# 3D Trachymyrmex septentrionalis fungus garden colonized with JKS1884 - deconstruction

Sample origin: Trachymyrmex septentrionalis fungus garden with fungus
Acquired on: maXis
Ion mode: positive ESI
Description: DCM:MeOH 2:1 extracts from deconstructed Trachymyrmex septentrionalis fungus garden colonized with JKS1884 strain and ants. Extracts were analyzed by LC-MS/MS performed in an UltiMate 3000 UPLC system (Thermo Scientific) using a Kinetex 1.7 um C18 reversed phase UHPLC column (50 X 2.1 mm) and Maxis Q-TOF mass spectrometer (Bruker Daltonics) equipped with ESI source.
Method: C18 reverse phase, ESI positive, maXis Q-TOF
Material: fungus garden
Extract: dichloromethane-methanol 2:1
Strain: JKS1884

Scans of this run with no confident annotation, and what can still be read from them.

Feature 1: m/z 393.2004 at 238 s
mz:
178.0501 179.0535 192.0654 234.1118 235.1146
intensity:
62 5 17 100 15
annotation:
[C9H8NO3+] - [C10H10NO3+] [C13H16NO3+ (loss of C7H13NO3)] -
Assignment: Tentative composition C20H29N2O6+.

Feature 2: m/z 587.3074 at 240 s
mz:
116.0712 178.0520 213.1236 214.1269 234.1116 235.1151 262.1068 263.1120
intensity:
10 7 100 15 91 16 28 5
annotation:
[C5H10NO2+] - [C10H17N2O3+] - [C13H16NO3+] - [C14H16NO4+] -
Assignment: Tentative composition C30H43N4O8+. This ion alone may not settle the call.

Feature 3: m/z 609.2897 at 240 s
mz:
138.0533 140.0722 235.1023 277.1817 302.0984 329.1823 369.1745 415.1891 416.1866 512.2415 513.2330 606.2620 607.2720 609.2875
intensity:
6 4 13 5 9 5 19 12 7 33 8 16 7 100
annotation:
[C5H9NNaO2+] - [C5H16N4NaO5+] - - - [C14H26N4NaO6+] - - [C27H34N3O7+ (loss of C3H8NNaO)] - - - [precursor]
Assignment: C30H42N4NaO8+; most likely C30H42N4O8 as [M+Na]+. No structure assigned. This scan alone may not settle the call.

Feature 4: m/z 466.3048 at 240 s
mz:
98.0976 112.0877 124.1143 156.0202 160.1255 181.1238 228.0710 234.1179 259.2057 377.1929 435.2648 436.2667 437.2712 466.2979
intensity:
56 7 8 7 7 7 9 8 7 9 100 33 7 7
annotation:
- [C5H10N3+] - - - - - - [C18H27O+] - [C27H35N2O3+ (loss of CH5N)] - - -
Assignment: Tentative composition C28H40N3O3+.

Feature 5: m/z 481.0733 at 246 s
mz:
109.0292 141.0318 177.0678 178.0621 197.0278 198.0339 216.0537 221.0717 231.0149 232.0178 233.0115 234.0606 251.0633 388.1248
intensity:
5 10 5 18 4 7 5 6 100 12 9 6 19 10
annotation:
[C6H5O2+] - - [C10H10O3+•] [C9H9O3S+] - - [C14H9N2O+] - - [C8H9O6S+] - [C15H11N2S+] -
Assignment: C20H21N2O8S2+; most likely C20H20N2O8S2 as [M+H]+. No structure assigned.
Candidates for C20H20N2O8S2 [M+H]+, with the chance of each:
  Gliovirin, COc1ccc(C2SSC34CC56OC5C=CC(O)C6ON3C(=O)C2NC4=O)c(O)c1OC (0.18)
  COc1ccc(C2SC3NC(=O)C4(CC56OC5C=CC(O)C6ON4C3=O)S2)c(O)c1OC (0.06)
  other (0.76)

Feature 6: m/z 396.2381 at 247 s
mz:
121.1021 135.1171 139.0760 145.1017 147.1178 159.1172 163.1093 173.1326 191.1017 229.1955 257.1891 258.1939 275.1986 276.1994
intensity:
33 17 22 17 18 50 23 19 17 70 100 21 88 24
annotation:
[C9H13+] [C10H15+] [C8H11O2+] [C11H13+] [C11H15+] [C12H15+] - [C13H17+] - [C17H25+ (loss of C4H9NO6)] [C18H25O+ (loss of C3H9NO5)] - - -
Assignment: Tentative composition C21H34NO6+.

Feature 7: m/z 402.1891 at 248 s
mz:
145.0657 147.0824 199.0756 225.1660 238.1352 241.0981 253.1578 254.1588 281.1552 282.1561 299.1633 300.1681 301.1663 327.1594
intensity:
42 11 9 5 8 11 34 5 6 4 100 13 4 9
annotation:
[C10H9O+] - [C13H11O2+] - - - [C18H21O+ (loss of C4H7NO5)] - [C19H21O2+ (loss of C3H7NO4)] - [C19H23O3+ (loss of C3H5NO3)] - - [C20H23O4+ (loss of C2H5NO2)]
Assignment: Tentative composition C22H28NO6+.

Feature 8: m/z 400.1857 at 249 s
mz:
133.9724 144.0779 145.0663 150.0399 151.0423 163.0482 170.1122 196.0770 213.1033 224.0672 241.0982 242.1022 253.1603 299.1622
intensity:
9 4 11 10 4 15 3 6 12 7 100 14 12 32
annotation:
- - - [C4H8NO5+] - - - - [C13H13N2O+ (loss of C8H13NO4)] [C9H10N3O4+ (loss of C12H16O)] [C14H13N2O2+ (loss of C7H13NO3)] - [C18H21O+ (loss of C3H5N3O4)] [C17H21N3O2+•]
Assignment: C21H26N3O5+; most likely C21H25N3O5 as [M+H]+. No structure assigned. Likely class: Carboxylic acids and derivatives.

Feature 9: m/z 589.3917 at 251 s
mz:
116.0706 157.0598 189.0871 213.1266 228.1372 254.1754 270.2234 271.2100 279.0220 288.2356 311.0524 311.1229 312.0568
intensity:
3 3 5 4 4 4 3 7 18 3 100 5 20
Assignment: Tentative composition C27H53N6O8+. This scan alone may not settle the call.

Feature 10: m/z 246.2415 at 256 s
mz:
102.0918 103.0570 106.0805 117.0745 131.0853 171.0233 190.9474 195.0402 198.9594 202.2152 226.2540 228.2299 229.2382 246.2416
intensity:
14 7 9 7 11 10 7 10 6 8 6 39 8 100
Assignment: Tentative composition C14H32NO2+. This scan alone may not settle the call.

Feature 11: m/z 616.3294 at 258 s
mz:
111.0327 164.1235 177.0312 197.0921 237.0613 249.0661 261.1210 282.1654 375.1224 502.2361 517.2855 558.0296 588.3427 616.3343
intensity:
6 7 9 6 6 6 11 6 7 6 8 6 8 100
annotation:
- - [C11H6NaO+] [C9H13N2O3+] - [C15H9N2O2+] [C12H18N2NaO3+] [C10H24N3O6+] - - [C24H40N5NaO6+•] - - [precursor]
Assignment: C29H47N5NaO8+; most likely C29H47N5O8 as [M+Na]+. No structure assigned. This ion alone may not settle the call.

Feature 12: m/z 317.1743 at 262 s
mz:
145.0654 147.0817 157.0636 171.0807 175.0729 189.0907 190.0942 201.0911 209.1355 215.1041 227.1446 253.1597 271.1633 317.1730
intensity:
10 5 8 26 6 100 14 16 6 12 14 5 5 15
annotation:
[C10H9O+ (loss of C9H16O3)] - - [C12H11O+ (loss of C7H14O3)] - [C12H13O2+ (loss of C7H12O2)] - [C13H13O2+ (loss of C6H12O2)] - - - [C18H21O+ (loss of CH2O2 + H2O)] - [precursor]
Assignment: Ion formula C19H25O4+; adduct and structure open. This scan alone may not settle the call.

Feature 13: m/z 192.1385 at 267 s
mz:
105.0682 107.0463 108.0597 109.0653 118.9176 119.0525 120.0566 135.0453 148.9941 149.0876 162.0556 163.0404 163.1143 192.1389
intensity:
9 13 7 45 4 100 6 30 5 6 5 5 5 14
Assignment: Ion formula C12H18NO+; adduct and structure open. Much of the strong signal is not assigned to this ion.

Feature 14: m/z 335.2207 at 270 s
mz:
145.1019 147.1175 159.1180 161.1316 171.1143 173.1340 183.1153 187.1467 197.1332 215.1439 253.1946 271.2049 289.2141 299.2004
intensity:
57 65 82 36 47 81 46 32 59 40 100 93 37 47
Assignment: Ion formula C20H31O4+; adduct and structure open. This scan alone may not settle the call.

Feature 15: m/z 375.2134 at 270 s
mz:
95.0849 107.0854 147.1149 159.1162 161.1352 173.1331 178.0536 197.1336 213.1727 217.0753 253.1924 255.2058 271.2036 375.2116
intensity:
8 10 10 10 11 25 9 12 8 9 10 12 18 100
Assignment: Low-mass fragments fit 173.1331 C13H17+, 159.1162 C12H15+, 107.0854 C8H11+, 95.0849 C7H11+. No confident formula. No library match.

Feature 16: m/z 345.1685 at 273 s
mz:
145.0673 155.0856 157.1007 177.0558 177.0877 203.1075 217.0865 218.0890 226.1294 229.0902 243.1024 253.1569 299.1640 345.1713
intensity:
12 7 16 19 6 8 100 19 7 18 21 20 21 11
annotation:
- [C12H11+ (loss of C8H14O5)] [C12H13+ (loss of C8H12O5)] - - [C13H15O2+ (loss of C7H10O3)] [C13H13O3+ (loss of C7H12O2)] - - - [C15H15O3+ (loss of C5H10O2)] - [C19H23O3+ (loss of CH2O2)] [precursor]
Assignment: Ion formula C20H25O5+; adduct and structure open. This scan alone may not settle the call.

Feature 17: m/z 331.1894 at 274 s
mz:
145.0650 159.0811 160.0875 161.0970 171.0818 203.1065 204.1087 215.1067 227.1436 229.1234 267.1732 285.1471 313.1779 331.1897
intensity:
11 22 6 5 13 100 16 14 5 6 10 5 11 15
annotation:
[C10H9O+ (loss of C10H18O3)] [C11H11O+ (loss of C9H16O3)] - [C11H13O+ (loss of C9H14O3)] - [C13H15O2+ (loss of C7H12O2)] - [C14H15O2+ (loss of C6H12O2)] [C16H19O+ (loss of C4H8O3)] [C15H17O2+ (loss of C5H10O2)] [C19H23O+ (loss of CH2O2 + H2O)] [C18H21O3+ (loss of C2H6O)] - [precursor]
Assignment: Likely 15-Hydroxy-7-oxodehydroabietic acid, CC(C)(O)c1ccc2c(c1)C(=O)CC1C(C)(C(=O)O)CCCC21C or a close isomer (C20H26O4, [M+H]+).
Candidates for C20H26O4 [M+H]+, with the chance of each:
  15-Hydroxy-7-oxodehydroabietic acid, CC(C)(O)c1ccc2c(c1)C(=O)CC1C(C)(C(=O)O)CCCC21C (0.32)
  other (0.68)

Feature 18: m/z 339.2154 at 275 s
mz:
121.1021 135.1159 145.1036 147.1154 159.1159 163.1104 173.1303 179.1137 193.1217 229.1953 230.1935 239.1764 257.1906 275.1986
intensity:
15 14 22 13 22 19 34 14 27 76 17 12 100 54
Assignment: Ion formula C19H31O5+; adduct and structure open. This scan alone may not settle the call.

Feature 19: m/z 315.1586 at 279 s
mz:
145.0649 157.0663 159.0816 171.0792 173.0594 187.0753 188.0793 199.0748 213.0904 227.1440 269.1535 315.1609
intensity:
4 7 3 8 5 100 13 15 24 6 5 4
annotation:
[C10H9O+ (loss of C9H14O3)] - - - [C11H9O2+ (loss of C8H14O2)] [C12H11O2+ (loss of C7H12O2)] - [C13H11O2+ (loss of C6H12O2)] [C14H13O2+ (loss of C5H10O2)] [C16H19O+ (loss of C3H4O3)] [C18H21O2+ (loss of CH2O2)] [precursor]
Assignment: Tentatively CC(=O)c1ccc2c(c1)C(=O)CC1C(C)(C(=O)O)CCCC21C (C19H22O4, [M+H]+). Likely class: Prenol lipids.
Candidates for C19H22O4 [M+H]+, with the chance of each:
  CC(=O)c1ccc2c(c1)C(=O)CC1C(C)(C(=O)O)CCCC21C (0.60)
  other (0.40)

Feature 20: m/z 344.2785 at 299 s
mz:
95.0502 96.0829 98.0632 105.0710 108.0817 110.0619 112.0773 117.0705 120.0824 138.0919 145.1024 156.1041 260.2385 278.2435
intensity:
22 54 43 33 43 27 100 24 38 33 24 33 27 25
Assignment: Tentative composition C19H38NO4+.

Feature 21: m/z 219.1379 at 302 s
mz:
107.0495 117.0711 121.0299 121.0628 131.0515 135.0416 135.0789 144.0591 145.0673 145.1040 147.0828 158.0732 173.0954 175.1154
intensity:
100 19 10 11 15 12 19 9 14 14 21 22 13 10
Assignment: C14H19O2+; most likely C14H18O2 as [M+H]+. No structure assigned.

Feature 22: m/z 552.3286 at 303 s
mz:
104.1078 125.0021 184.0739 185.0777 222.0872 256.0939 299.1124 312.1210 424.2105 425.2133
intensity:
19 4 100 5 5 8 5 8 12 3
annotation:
[C5H14NO+] - [C5H15NO4P+] - - [C8H19NO6P+] - [C11H23NO7P+] [C18H35NO8P+ (loss of C8H16O)] -
Assignment: A weak lead: LPC 18:2;O2, C26H50NO9P, [M+H]+.

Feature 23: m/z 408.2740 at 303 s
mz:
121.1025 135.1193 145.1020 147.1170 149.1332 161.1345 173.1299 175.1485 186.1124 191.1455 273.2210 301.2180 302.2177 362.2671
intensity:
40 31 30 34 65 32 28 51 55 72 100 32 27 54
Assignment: Tentative composition C23H38NO5+. This scan alone may not settle the call.

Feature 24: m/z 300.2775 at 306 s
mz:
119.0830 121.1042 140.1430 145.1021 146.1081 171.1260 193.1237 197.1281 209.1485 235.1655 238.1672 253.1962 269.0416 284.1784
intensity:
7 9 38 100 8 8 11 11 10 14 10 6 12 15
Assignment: No confident formula. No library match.

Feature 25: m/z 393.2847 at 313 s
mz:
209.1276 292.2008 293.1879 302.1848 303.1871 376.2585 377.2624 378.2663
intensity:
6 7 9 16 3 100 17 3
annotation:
[C11H17N2O2+ (loss of C10H20N2O)] [C16H26N3O2+ (loss of C5H11NO)] - - - [C21H34N3O3+ (loss of NH3)] - -
Assignment: Tentatively CC(C)(C)C(=O)Nc1cc(NC(=O)C(C)(C)C)cc(NC(=O)C(C)(C)C)c1 (C21H33N3O3, [M+NH4]+).
Candidates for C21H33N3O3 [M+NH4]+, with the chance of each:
  CC(C)(C)C(=O)Nc1cc(NC(=O)C(C)(C)C)cc(NC(=O)C(C)(C)C)c1 (0.67)
  N-[3,5-bis(2-methylbutanoylamino)phenyl]-2-methylbutanamide, CCC(C)C(=O)Nc1cc(NC(=O)C(C)CC)cc(NC(=O)C(C)CC)c1 (0.05)
  other (0.28)

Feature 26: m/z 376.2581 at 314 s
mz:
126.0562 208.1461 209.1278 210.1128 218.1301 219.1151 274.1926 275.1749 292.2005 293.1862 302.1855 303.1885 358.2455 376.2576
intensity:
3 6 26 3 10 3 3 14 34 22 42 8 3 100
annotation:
- [C13H20O2+•] [C11H17N2O2+ (loss of C10H17NO)] [C11H16NO3+ (loss of C10H18N2)] - - [C16H24N3O+ (loss of C5H10O2)] [C16H23N2O2+ (loss of C5H11NO)] [C16H26N3O2+ (loss of C5H8O)] [C16H25N2O3+ (loss of C5H9N)] [C17H24N3O2+ (loss of C4H10O)] - - -
Assignment: Likely CC(C)(C)C(=O)Nc1cc(NC(=O)C(C)(C)C)cc(NC(=O)C(C)(C)C)c1 (C21H33N3O3, [M+H]+). Likely class: Benzene and substituted derivatives.
Candidates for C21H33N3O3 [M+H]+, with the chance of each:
  CC(C)(C)C(=O)Nc1cc(NC(=O)C(C)(C)C)cc(NC(=O)C(C)(C)C)c1 (0.71)
  other (0.29)

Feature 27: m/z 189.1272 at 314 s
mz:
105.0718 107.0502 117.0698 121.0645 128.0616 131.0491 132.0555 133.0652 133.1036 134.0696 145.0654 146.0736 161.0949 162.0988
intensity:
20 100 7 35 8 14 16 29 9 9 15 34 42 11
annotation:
- [C7H7O+ (loss of C6H10)] [C9H9+ (loss of C4H8O)] [C8H9O+ (loss of C5H8)] - [C9H7O+ (loss of C4H10)] - [C9H9O+ (loss of C4H8)] - - [C10H9O+ (loss of C3H8)] [C10H10O+•] - -
Assignment: Tentative composition C13H17O+. This spectrum alone may not be enough to confirm it.

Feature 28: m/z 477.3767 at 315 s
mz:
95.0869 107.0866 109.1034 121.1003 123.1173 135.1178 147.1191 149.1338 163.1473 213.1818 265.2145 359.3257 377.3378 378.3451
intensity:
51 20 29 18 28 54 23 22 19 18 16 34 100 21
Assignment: Tentative composition C26H53O7+. This ion alone may not settle the call.

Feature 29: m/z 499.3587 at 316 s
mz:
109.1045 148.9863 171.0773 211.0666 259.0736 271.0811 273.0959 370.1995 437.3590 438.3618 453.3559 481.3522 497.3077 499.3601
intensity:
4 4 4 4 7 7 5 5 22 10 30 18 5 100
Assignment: Tentative composition C26H52NaO7+. This scan alone may not settle the call.
